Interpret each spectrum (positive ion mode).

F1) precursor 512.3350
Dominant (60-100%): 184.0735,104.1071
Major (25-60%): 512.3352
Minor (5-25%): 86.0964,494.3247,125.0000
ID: Tentatively the lipid LPC 16:0;O (C24H50NO8P, [M+H]+). (p = 0.99). Elutes at 814 s. Collision energy 32.
Peaks: 86.0964 = C5H12N+; 104.1071 = C5H14NO+; 125.0000 = C2H6O4P+; 184.0735 = C5H15NO4P+; 494.3247 = C24H49NO7P+ (H2O lost); 512.3352 = C24H51NO8P+ precursor

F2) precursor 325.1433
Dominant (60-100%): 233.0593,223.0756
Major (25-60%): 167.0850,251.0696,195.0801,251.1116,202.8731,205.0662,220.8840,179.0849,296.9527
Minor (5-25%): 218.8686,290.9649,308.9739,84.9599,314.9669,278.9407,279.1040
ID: Likely formula C20H20O4 ([M+H]+, ion C20H21O4+). Elutes at 814 s. Collision energy 32.

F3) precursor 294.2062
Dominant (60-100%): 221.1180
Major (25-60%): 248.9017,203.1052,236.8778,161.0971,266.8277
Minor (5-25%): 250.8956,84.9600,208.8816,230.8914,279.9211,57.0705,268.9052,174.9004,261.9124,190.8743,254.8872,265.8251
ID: Likely formula C17H24O3 ([M+NH4]+, ion C17H28NO3+). Much of the strong signal is not assigned to this ion. Elutes at 815 s. Collision energy 32.

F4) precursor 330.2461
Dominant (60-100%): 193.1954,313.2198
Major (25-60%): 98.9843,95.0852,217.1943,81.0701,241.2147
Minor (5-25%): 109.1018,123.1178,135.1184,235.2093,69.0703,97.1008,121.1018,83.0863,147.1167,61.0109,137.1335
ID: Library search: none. Formula: undetermined. Neutral losses: NH3 to 313.2198. Low-mass fragments fit 121.1018 C9H13+, 109.1018 C8H13+, 97.1008 C7H13+, 95.0852 C7H11+, 81.0701 C6H9+, 69.0703 C5H9+. Elutes at 815 s. Collision energy 32.

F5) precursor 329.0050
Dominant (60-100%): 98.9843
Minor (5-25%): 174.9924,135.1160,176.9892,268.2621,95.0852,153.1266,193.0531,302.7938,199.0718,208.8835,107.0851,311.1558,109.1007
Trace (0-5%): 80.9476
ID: Reads as inorganic or metal-containing ion. (p = 0.80) The spectrum may be mixed. Elutes at 815 s. Collision energy 32.

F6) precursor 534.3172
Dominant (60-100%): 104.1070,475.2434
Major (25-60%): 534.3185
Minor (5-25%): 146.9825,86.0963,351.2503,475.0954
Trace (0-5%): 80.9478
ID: Tentatively the lipid LPC 16:0;O (C24H50NO8P, [M+Na]+). (p = 0.96). Elutes at 815 s. Collision energy 32.
Peaks: 86.0963 = C5H12N+; 104.1070 = C5H14NO+; 146.9825 = C2H5NaO4P+; 351.2503 = C19H36NaO4+ (C5H14NO4P lost); 475.2434 = C21H41NaO8P+ (C3H9N lost); 534.3185 = C24H50NNaO8P+ precursor

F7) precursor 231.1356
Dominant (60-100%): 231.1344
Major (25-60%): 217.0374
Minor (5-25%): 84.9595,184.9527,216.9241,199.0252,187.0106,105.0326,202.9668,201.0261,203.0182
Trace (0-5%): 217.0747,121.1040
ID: Ion formula probably C13H20NaO2+. Another ion of the same compound would help confirm this. Elutes at 816 s. Collision energy 32.

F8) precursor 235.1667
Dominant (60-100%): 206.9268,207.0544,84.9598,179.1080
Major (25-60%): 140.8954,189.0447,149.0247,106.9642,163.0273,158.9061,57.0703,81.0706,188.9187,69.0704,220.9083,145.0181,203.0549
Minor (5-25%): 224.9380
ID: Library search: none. Formula: undetermined. Low-mass fragments fit 69.0704 C5H9+, 57.0703 C4H9+. The spectrum may be mixed. Elutes at 816 s. Collision energy 32.

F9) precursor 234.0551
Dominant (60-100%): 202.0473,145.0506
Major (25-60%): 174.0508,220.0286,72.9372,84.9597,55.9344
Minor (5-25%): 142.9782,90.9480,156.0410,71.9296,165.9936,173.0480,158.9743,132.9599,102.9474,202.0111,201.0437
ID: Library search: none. Formula: undetermined. Neutral losses: C5H8 to 165.9936. Low-mass fragments fit 145.0506 C7H5N4+. Elutes at 816 s. Collision energy 32.

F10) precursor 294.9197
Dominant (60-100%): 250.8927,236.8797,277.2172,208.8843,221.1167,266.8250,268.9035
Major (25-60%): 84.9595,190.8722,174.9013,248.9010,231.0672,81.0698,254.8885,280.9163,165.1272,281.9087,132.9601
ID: Reads as inorganic or metal-containing ion. (p = 0.80) The spectrum may be mixed. Elutes at 817 s. Collision energy 32.

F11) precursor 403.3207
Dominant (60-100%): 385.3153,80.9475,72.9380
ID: Ion formula probably C26H43O3+. Another ion of the same compound would help confirm this. Elutes at 817 s. Collision energy 32.

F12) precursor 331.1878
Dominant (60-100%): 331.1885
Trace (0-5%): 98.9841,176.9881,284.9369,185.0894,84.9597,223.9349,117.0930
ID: Ion formula probably C18H28NaO4+. This scan alone may not settle the call. (p = 0.90). Elutes at 817 s. Collision energy 32.

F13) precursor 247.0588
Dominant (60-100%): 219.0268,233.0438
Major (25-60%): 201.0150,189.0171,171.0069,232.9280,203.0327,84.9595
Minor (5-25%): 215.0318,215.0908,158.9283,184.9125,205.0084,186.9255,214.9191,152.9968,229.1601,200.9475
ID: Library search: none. Formula: undetermined. Neutral losses: C2H4 to 219.0268. The spectrum may be mixed. Elutes at 818 s. Collision energy 32.

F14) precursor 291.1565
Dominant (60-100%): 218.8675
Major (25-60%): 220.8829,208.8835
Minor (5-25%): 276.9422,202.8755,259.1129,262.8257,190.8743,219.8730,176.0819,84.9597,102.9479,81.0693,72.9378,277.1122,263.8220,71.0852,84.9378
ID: Reads as inorganic or metal-containing ion. (p = 0.80) The spectrum may be mixed. Elutes at 819 s. Collision energy 32.

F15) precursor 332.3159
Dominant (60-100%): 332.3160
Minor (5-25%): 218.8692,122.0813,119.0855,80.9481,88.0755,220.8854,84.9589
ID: The ion is C19H42NO3+. This scan alone may not settle the call. (p = 0.95) The spectrum may be mixed. Elutes at 819 s. Collision energy 32.
Ranked candidates for C19H42NO3 [M]+: CCCCCCCCCCCCCCC[N+](O)(CCO)CCO (in silico), p=13%; other, p=87%
Peaks: 88.0755 = C4H10NO+; 119.0855 = C9H11+; 122.0813 = C4H12NO3+; 332.3160 = C19H42NO3+ precursor

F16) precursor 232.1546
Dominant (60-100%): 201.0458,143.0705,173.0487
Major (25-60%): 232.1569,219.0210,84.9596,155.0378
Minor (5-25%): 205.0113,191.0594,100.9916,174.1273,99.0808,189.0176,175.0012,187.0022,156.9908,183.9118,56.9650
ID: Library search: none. Formula: undetermined. Low-mass fragments fit 174.1273 C12H16N+, 143.0705 C7H11O3+, 99.0808 C6H11O+. Elutes at 819 s. Collision energy 32.

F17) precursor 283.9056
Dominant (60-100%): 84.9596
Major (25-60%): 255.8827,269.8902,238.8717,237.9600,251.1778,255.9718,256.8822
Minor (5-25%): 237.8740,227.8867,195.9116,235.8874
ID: Reads as inorganic or metal-containing ion. (p = 0.80) The spectrum may be mixed. Elutes at 820 s. Collision energy 32.

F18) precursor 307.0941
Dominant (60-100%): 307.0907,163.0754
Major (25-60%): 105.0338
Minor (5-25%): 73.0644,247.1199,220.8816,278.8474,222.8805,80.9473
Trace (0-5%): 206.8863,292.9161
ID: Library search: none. Ranked ion formulas (unconfirmed): C12H20O7P+, score 0.65. Top candidate: [M+H]+ of C12H19O7P. If C12H20O7P+: fragments: 163.0754 C10H11O2+, 105.0338 C7H5O+, 73.0644 C4H9O+. Elutes at 820 s. Collision energy 32.

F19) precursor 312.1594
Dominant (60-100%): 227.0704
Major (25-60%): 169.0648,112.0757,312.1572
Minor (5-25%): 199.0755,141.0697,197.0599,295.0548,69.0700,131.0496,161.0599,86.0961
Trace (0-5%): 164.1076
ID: Likely Piperettine, O=C(C=CC=CC=Cc1ccc2c(c1)OCO2)N1CCCCC1 (C19H21NO3, [M+H]+). (p = 0.71). Elutes at 820 s. Collision energy 32.
Ranked candidates for C19H21NO3 [M+H]+: Piperettine, O=C(C=CC=CC=Cc1ccc2c(c1)OCO2)N1CCCCC1, p=71%; other, p=29%
Peaks: 69.0700 = C5H9+; 86.0961 = C5H12N+; 112.0757 = C6H10NO+; 131.0496 = C9H7O+ (C10H15NO2 lost); 141.0697 = C11H9+ (C8H13NO3 lost); 161.0599 = C10H9O2+ (C9H13NO lost); 164.1076 = C10H14NO+ (C9H8O2 lost); 169.0648 = C12H9O+ (C7H13NO2 lost); 197.0599 = C13H9O2+ (C6H13NO lost); 199.0755 = C13H11O2+ (C6H11NO lost); 227.0704 = C14H11O3+ (C5H11N lost); 312.1572 = C19H22NO3+ precursor

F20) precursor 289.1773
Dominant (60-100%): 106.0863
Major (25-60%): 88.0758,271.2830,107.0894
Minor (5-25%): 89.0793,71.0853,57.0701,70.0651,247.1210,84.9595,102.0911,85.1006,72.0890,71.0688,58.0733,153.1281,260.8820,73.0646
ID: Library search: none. Formula: undetermined. Low-mass fragments fit 106.0863 C4H12NO2+, 102.0911 C5H12NO+, 88.0758 C4H10NO+, 73.0646 C4H9O+, 71.0853 C5H11+, 70.0651 C4H8N+, 57.0701 C4H9+. Often a marker: 70.0651 (proline immonium); isomers are possible. The spectrum may be mixed. Elutes at 821 s. Collision energy 32.

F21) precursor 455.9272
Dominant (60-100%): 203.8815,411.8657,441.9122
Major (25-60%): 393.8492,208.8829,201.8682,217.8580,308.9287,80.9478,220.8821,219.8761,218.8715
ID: Reads as inorganic or metal-containing ion. (p = 0.80). Elutes at 821 s. Collision energy 32.

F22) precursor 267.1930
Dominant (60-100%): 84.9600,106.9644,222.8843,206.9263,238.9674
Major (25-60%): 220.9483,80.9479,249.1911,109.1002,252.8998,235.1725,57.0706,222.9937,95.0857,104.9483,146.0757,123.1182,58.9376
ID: Reads as inorganic or metal-containing ion. (p = 0.80). Elutes at 822 s. Collision energy 32.

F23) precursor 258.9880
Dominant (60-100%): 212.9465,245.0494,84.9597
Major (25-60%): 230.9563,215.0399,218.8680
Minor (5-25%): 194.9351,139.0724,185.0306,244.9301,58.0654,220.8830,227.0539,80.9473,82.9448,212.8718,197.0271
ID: Reads as inorganic or metal-containing ion. (p = 0.80). Elutes at 824 s. Collision energy 32.

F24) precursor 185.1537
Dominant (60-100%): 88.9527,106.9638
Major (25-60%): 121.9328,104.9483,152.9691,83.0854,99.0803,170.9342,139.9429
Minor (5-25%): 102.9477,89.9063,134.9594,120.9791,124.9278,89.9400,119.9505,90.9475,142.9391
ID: Likely formula C11H20O2 ([M+H]+, ion C11H21O2+). Much of the strong signal is not assigned to this ion. The spectrum may be mixed. Elutes at 824 s. Collision energy 32.

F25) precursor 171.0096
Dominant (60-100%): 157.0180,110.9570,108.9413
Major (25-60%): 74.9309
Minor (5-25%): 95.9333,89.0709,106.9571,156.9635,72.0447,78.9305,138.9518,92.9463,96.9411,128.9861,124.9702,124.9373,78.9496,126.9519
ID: Reads as inorganic or metal-containing ion. (p = 0.80) The spectrum may be mixed. Elutes at 824 s. Collision energy 32.

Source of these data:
Species: Homo sapiens
MS platform: Thermo Q Exactive HF-X Orbitrap
Material: NIST SRM 1950 blood plasma
Run type: standard
Run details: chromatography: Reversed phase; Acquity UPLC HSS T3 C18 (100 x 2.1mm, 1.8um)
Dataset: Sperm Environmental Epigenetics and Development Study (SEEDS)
